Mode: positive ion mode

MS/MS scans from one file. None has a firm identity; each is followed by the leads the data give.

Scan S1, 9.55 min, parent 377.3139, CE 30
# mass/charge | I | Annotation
72.9473 | 2 | 
89.0602 | 5 | 
90.9771 | 3 | 
102.9718 | 2 | 
102.9853 | 2 | 
133.0860 | 4 | 
156.1388 | 3 | C9H18NO+
195.1228 | 9 | 
243.9013 | 2 | 
291.3462 | 2 | 
347.6521 | 2 | 
377.3135 | 100 | C21H42N2NaO2+ precursor
Call: C21H42N2NaO2+; most likely C21H42N2O2 as [M+Na]+. No structure assigned. Another ion of the same compound would help confirm this. (p = 0.74)

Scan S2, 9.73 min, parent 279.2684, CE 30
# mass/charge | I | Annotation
55.0550 | 12 | C4H7+
57.0706 | 20 | C4H9+
67.0548 | 15 | C5H7+
69.0705 | 37 | C5H9+
71.0861 | 12 | C5H11+
81.0705 | 33 | C6H9+
83.0861 | 43 | C6H11+
95.0860 | 25 | C7H11+
97.0650 | 10 | C6H9O+
97.1016 | 32 | C7H13+
109.1015 | 20 | C8H13+
111.1171 | 15 | C8H15+
121.1014 | 11 | C9H13+
135.1168 | 12 | C10H15+
149.0233 | 100 | 
219.0570 | 22 | 
261.2573 | 21 | 
279.2680 | 78 | C19H35O+ precursor
Call: Composition C19H35O+; not identified further. (p = 1.00)

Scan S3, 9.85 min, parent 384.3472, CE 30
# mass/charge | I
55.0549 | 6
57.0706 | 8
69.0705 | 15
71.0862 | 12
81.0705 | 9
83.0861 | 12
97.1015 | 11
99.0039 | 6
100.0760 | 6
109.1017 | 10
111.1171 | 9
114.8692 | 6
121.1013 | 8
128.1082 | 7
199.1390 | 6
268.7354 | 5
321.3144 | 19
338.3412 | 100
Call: Composition C23H46NO3+; not identified further.

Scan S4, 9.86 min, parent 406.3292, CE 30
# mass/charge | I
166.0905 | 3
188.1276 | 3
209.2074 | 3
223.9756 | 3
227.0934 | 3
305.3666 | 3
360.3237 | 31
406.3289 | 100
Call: Composition C23H45NNaO3+; not identified further. Another ion of the same compound would help confirm this.

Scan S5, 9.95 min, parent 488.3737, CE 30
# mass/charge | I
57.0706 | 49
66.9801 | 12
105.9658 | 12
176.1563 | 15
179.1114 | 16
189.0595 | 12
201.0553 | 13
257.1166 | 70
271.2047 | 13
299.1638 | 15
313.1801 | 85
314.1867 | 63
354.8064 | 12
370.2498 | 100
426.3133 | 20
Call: C30H50NO4+; most likely C30H46O4 as [M+NH4]+. No structure assigned.

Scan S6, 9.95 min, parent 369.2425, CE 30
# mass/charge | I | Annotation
57.0706 | 83 | C4H9+
78.0123 | 17 | 
201.0549 | 29 | C12H9O3+
202.1211 | 19 | 
214.0036 | 20 | 
219.1178 | 20 | 
227.9796 | 20 | 
257.1175 | 54 | C16H17O3+
313.1805 | 100 | C20H25O3+
319.9855 | 20 | 
Call: C24H33O3+; most likely C24H32O3 as [M+H]+. No structure assigned. (p = 0.80).
Possible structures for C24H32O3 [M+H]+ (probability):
- 0.39 COc1cc(C=Cc2cc(C(C)(C)C)c(O)c(C(C)(C)C)c2)cc(OC)c1
- 0.11 COc1ccc(C=Cc2cc(C(C)(C)C)c(O)c(C(C)(C)C)c2)cc1OC
- 0.50 something else

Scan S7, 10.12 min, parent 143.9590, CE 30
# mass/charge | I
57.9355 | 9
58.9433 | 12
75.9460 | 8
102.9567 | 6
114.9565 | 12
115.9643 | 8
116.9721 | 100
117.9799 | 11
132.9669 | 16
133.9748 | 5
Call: Likely inorganic or metal-containing ion. (p = 0.80)

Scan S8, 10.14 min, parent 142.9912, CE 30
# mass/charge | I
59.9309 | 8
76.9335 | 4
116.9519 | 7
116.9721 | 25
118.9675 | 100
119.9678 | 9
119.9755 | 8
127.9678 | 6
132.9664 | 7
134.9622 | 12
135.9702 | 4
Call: Likely inorganic or metal-containing ion. (p = 0.80)
